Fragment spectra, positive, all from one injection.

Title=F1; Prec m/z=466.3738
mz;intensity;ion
255.231;999;C16H31O2+
256.237;163;
227.200;48;C14H27O2+
133.086;37;
239.151;32;
//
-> [M+NH4]+ of C24H48O7; a weak lead is CCCCCCCCCCCCCC(=O)OCCOCCOCCOCCOCCO or something close to it. Retention time: 5.4 min.
Chance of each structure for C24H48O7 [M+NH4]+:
- CCCCCCCCCCCCCC(=O)OCCOCCOCCOCCOCCO: 0.66
- not listed: 0.34

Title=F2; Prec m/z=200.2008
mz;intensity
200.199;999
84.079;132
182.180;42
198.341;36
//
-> The ion is C12H26NO+. This scan alone may not settle the call. Retention time: 5.4 min.

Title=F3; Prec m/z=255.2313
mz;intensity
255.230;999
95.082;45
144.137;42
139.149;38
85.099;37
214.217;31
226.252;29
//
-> The ion is C16H31O2+. This scan alone may not settle the call. Retention time: 5.5 min.

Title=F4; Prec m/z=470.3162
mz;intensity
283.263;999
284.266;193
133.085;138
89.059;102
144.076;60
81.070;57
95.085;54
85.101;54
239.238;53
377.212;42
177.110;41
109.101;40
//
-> Small ions: 133.085 C6H13O3+, 95.085 C7H11+, 89.059 C4H9O2+, 85.101 C6H13+, 81.070 C6H9+. No formula scored well. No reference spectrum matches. Retention time: 5.5 min.

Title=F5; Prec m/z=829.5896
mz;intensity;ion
283.263;999;C18H35O2+
284.267;181;
133.086;111;C6H13O3+
89.059;89;C4H9O2+
177.112;62;C8H17O4+
//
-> Tentative composition C42H85O15+. Retention time: 5.6 min.

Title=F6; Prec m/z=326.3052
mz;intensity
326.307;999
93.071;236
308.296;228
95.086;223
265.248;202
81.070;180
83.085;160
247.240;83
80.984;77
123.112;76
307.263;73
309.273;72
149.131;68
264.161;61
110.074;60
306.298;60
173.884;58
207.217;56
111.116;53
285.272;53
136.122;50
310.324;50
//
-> Losses from the precursor: HF to 306.298. Small ions: 111.116 C8H15+, 95.086 C7H11+, 83.085 C6H11+, 81.070 C6H9+. No formula scored well. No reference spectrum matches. Retention time: 5.6 min.

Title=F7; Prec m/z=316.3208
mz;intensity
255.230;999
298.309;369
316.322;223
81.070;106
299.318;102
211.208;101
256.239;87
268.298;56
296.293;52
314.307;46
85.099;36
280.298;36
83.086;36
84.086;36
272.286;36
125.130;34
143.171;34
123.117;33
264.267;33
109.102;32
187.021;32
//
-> Tentative composition C19H42NO2+. Much of the strong signal is not assigned to this ion. Retention time: 5.7 min.

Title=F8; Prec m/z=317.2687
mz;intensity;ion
255.231;999;C16H31O2+ (loss of C2H6O2)
298.308;376;
256.236;182;
81.069;78;C6H9+
95.085;77;C7H11+
211.202;70;
109.102;60;
268.307;52;
83.086;40;C6H11+
//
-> [M+H]+ of C18H36O4; a weak lead is 2-(2-hydroxyethoxy)ethyl tetradecanoate, CCCCCCCCCCCCCC(=O)OCCOCCO or something close to it. Retention time: 5.7 min.
Chance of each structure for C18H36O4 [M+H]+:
- 2-(2-hydroxyethoxy)ethyl tetradecanoate, CCCCCCCCCCCCCC(=O)OCCOCCO: 0.68
- 2-[12-(1,3-dioxolan-2-yl)-2-methyldodecan-2-yl]oxyethanol, CC(C)(CCCCCCCCCCC1OCCO1)OCCO: 0.03
- not listed: 0.29

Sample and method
Source: Homo sapiens
Mass spectrometer: maXis
This injection: method: maXis QTOF LC-MS; treatment: diet with fewer than 10 types of plants
Data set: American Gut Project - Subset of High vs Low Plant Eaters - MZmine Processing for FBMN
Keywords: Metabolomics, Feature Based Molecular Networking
